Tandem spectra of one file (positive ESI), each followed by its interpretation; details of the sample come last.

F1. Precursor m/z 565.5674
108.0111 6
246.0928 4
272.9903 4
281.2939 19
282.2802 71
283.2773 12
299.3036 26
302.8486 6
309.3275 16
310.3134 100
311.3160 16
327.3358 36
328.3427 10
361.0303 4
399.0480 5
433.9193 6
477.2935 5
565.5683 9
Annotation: The ion is C36H73N2O2+. This scan alone may not settle the call. Elutes at 9.1 min.

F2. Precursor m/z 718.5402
99.0801 3
109.0964 2
133.0942 3
133.9748 3
135.1156 4
149.1355 3
153.1252 3
184.0719 22
185.0780 5
239.2337 9
265.2526 7 C18H33O+
282.2792 3
282.3133 3
283.2827 4
339.2950 6
577.5182 100 C37H69O4+
578.5237 47
580.5391 3
Annotation: The ion is C39H77NO8P+. Class: Glycerophospholipids. This scan alone may not settle the call. Elutes at 8.8 min.

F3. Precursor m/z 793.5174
147.0762 7 C5H11N2O3+
183.1491 26 C10H19N2O+
211.1440 61 C11H19N2O2+
212.1472 9
260.1607 28
306.2179 6 C17H28N3O2+
324.2282 45 C17H30N3O3+
325.2299 8
421.2824 20
470.2974 85 C22H40N5O6+
471.2992 24
506.3708 9
534.3646 18
583.3805 6 C28H51N6O7+
619.4557 7
647.4488 17
648.4482 7
793.5173 100 C39H69N8O9+ precursor
Annotation: Ion formula probably C39H69N8O9+. Elutes at 4.2 min.

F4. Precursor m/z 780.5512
124.9996 2
146.9825 12 C2H5NaO4P+
164.9935 3
184.0732 100
575.4973 6
576.5034 3
597.4832 14
598.4879 2
627.5318 2
721.4774 4 C39H71NaO8P+ (loss of C3H9N)
722.4909 8
780.5532 7 C42H80NNaO8P+ precursor
Annotation: Ion formula probably C42H80NNaO8P+. Class: Glycerophospholipids. Elutes at 8.8 min.

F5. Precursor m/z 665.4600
183.1485 63 C10H19N2O+
184.1520 8
211.1441 100 C11H19N2O2+
212.1468 14
229.1552 3
245.1863 13 C12H25N2O3+
306.2149 7
308.1982 3
324.2281 13 C17H30N3O3+
325.2320 3
342.2383 84 C17H32N3O4+
343.2412 15
421.2820 8 C22H37N4O4+
455.3204 7
506.3714 4
534.3638 4 C28H48N5O5+
552.3741 7 C28H50N5O6+
665.4606 49 C34H61N6O7+ precursor
Annotation: Likely formula C34H60N6O7 ([M+H]+, ion C34H61N6O7+). Class: Carboxylic acids and derivatives. Elutes at 4.4 min.

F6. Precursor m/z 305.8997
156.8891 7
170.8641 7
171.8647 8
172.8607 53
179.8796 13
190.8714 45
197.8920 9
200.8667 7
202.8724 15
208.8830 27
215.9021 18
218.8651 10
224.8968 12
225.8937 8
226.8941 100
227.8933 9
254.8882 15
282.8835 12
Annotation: Likely inorganic or metal-containing ion. Elutes at 12.3 min.

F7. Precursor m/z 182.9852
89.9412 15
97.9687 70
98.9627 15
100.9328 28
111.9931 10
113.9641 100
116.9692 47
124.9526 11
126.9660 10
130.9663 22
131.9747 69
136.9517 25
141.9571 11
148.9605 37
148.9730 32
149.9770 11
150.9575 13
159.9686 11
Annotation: Likely inorganic or metal-containing ion. Elutes at 12.4 min.

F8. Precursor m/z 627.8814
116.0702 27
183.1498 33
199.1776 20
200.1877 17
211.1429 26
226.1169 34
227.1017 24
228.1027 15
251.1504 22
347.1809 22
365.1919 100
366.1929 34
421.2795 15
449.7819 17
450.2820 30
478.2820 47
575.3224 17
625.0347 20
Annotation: Low-mass fragments fit 116.0702 C5H10NO2+. Elutes at 4.3 min.

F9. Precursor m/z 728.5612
93.0708 6 C7H9+
125.0096 8
146.9780 7
149.1271 7
164.0098 6 C4H7NO4P+
181.0824 7
184.0726 100 C5H15NO4P+
185.0788 11
290.0836 7
337.2788 30
338.2811 12
390.9047 6
404.9612 7
445.0344 6
466.3375 7
545.4350 6 C31H62O5P+
549.2953 6
587.5519 7 C36H76O3P+
Annotation: Ion formula probably C41H79NO7P+. Elutes at 7.6 min.

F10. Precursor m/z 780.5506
86.0960 4 C5H12N+
109.1042 4
146.9818 22 C2H5NaO4P+
164.9912 5
184.0726 100
184.1333 4 C10H18NO2+
365.0998 5
385.2716 6
387.2887 6
389.3163 5
502.3292 4
575.5000 16 C35H68NaO4+
576.4844 5
597.4854 13
598.4758 6
721.4775 12 C39H71NaO8P+ (loss of C3H9N)
722.4838 9
780.5549 21 C42H80NNaO8P+ precursor
Annotation: Ion formula probably C42H80NNaO8P+. Class: Glycerophospholipids. Elutes at 8.7 min.

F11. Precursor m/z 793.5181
147.0749 12
183.1493 27 C10H19N2O+
211.1446 60 C11H19N2O2+
212.1470 11
217.1214 15 C14H17O2+
260.1608 27
308.1970 6 C16H26N3O3+
324.2273 42 C17H30N3O3+
325.2325 11
421.2827 18
437.3077 7 C18H41N6O6+
470.2974 71 C22H40N5O6+
471.2999 25
506.3677 9
534.3656 17
583.3773 7
647.4471 14
793.5158 100 C39H69N8O9+ precursor
Annotation: Ion formula probably C39H69N8O9+. Elutes at 4.2 min.

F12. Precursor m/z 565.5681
104.1088 3
168.9669 2
269.1599 2
271.9863 4
281.2946 12 C18H37N2+
282.2796 100 C18H36NO+
283.2822 27
299.3048 16 C18H39N2O+
309.3278 12 C20H41N2+
310.3105 87 C20H40NO+
311.3115 15
323.9804 3
327.3412 13
328.3436 8
335.1628 2
522.0790 2
551.4388 2
563.3776 3
Annotation: Likely N-[2-(hexadecanoylamino)ethyl]octadecanamide, CCCCCCCCCCCCCCCCCC(=O)NCCNC(=O)CCCCCCCCCCCCCCC or a close isomer (C36H72N2O2, [M+H]+). Class: Fatty Acyls. Elutes at 9.2 min.
Candidates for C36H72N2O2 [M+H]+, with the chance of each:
N-[2-(hexadecanoylamino)ethyl]octadecanamide, CCCCCCCCCCCCCCCCCC(=O)NCCNC(=O)CCCCCCCCCCCCCCC 73%
something else 27%

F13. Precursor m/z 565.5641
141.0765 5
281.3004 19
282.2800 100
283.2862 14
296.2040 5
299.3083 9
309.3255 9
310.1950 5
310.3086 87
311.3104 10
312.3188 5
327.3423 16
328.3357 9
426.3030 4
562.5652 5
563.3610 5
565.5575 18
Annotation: The ion is C36H73N2O2+. This scan alone may not settle the call. Elutes at 9.1 min.

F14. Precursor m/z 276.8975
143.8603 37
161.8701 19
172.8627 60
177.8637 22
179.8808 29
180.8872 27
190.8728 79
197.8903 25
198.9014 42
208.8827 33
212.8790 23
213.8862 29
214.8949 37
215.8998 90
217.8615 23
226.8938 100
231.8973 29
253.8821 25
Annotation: Likely inorganic or metal-containing ion. Elutes at 12.4 min.

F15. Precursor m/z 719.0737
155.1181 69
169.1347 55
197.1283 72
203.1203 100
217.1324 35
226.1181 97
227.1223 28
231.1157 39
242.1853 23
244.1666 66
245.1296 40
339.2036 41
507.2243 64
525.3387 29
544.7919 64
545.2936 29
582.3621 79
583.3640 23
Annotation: Low-mass fragments fit 155.1181 C8H15N2O+. Elutes at 4.2 min.

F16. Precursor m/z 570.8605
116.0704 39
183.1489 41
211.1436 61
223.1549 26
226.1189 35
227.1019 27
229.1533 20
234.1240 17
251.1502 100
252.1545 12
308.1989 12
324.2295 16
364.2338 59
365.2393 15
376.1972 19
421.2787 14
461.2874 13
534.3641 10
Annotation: Low-mass fragments fit 116.0704 C5H10NO2+. Elutes at 4.3 min.

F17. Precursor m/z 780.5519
99.1150 5
104.0186 4
104.1061 4
109.1038 4
135.1146 4
146.9815 5 C2H5NaO4P+
184.0738 100
185.0778 7
396.7704 4
575.4991 9 C35H68NaO4+
576.5079 5
597.4800 16
597.5427 5 C37H73O5+
598.4928 7
720.5300 6 C40H76NNaO6P+ (loss of C2H4O2)
721.4786 21 C39H71NaO8P+ (loss of C3H9N)
722.4836 4
780.5479 17 C42H80NNaO8P+ precursor
Annotation: Ion formula probably C42H80NNaO8P+. Class: Glycerophospholipids. Elutes at 8.6 min.

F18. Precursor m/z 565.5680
281.2932 9
282.2793 100 C18H36NO+
283.2838 16
299.3054 23 C18H39N2O+
300.3094 3
309.3247 19 C20H41N2+
310.3118 94 C20H40NO+
311.3175 20
312.3151 3
327.3353 26 C20H43N2O+
328.3466 5
565.5669 9 C36H73N2O2+ precursor
Annotation: Likely N-[2-(hexadecanoylamino)ethyl]octadecanamide, CCCCCCCCCCCCCCCCCC(=O)NCCNC(=O)CCCCCCCCCCCCCCC or a close isomer (C36H72N2O2, [M+H]+). Class: Fatty Acyls. Elutes at 9.7 min.
Candidates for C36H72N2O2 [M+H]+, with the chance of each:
N-[2-(hexadecanoylamino)ethyl]octadecanamide, CCCCCCCCCCCCCCCCCC(=O)NCCNC(=O)CCCCCCCCCCCCCCC 73%
something else 27%

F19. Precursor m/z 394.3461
107.0788 1
123.0025 1
134.0970 11 C9H12N+
135.1037 1
171.0128 1
184.0736 1
252.1826 1
322.2526 5 C23H32N+ (loss of C5H12)
323.2613 3 C23H33N+•
323.2949 1
335.1950 1
355.2446 1
394.3471 100 C28H44N+ precursor
Annotation: Tentatively DODPA, CC(C)(C)CC(C)(C)c1ccc(Nc2ccc(C(C)(C)CC(C)(C)C)cc2)cc1 (C28H43N, [M+H]+). Class: Benzene and substituted derivatives. Elutes at 9.9 min.
Candidates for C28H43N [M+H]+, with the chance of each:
DODPA, CC(C)(C)CC(C)(C)c1ccc(Nc2ccc(C(C)(C)CC(C)(C)C)cc2)cc1 68%
CCCCCC(C)(C)c1ccc(Nc2ccc(C(C)(C)CCCCC)cc2)cc1 12%
CCC(C)(C)C(C)(C)c1ccc(Nc2ccc(C(C)(C)C(C)(C)CC)cc2)cc1 4%
something else 16%

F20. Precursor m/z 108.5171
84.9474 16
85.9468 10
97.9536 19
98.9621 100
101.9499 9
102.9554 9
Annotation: Likely inorganic or metal-containing ion. Elutes at 12.2 min.

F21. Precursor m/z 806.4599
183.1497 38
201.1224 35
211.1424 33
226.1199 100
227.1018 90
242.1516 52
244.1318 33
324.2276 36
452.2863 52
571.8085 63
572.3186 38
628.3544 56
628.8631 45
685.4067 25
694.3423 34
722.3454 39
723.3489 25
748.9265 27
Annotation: Unassigned. Elutes at 4.5 min.

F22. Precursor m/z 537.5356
281.2947 21 C18H37N2+
282.2776 100 C18H36NO+
283.2813 17
285.0503 3
299.3078 16
300.3078 3
339.2888 3
351.1295 4
535.3228 4
537.5305 4 C34H69N2O2+ precursor
Annotation: Tentatively N-[2-(hexadecanoylamino)ethyl]hexadecanamide, CCCCCCCCCCCCCCCC(=O)NCCNC(=O)CCCCCCCCCCCCCCC or a related isomer (C34H68N2O2, [M+H]+). This scan alone may not settle the call. Elutes at 11.2 min.
Candidates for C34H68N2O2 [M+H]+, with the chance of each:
N-[2-(hexadecanoylamino)ethyl]hexadecanamide, CCCCCCCCCCCCCCCC(=O)NCCNC(=O)CCCCCCCCCCCCCCC 70%
something else 30%

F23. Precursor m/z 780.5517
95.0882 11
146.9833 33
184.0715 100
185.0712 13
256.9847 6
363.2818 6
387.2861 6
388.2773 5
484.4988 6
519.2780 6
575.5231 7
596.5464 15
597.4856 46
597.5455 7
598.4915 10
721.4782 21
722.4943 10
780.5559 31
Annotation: Ion formula probably C44H79NO8P+. Elutes at 8.6 min.

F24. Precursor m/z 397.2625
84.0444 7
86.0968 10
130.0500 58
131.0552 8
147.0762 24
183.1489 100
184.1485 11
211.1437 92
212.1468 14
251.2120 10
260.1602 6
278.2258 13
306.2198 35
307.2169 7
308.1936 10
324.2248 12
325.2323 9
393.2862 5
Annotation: Low-mass fragments fit 147.0762 C5H11N2O3+, 130.0500 C5H8NO3+, 86.0968 C5H12N+, 84.0444 C4H6NO+. Elutes at 4.2 min.

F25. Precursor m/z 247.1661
107.0589 17
107.0806 2
117.0584 2
124.0868 100 C6H10N3+
125.0902 15
148.0862 33 C8H10N3+ (loss of C4H9N3)
149.0912 4
159.0639 2
165.1119 14
166.1175 4
189.1134 8 C10H13N4+ (loss of C2H6N2)
205.1667 2
206.1391 3
Annotation: The ion is C12H19N6+. This scan alone may not settle the call. Elutes at 12.2 min.

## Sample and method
Sample origin: Homo sapiens
Acquired on: maXis
Study design: Untargeted LC-MS/MS metabolomics of human breast milk samples from healthy donors, extracted with methanol-water and run in plates alongside solvent blanks. The deposit is a sample collection without an intervention or group comparison.
Method: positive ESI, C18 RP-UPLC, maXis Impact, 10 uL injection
Clinical group: healthy
Extract: methanol-water (4:1)
Material: breast milk
Tags: breast milk, GNPS, SEED CMI
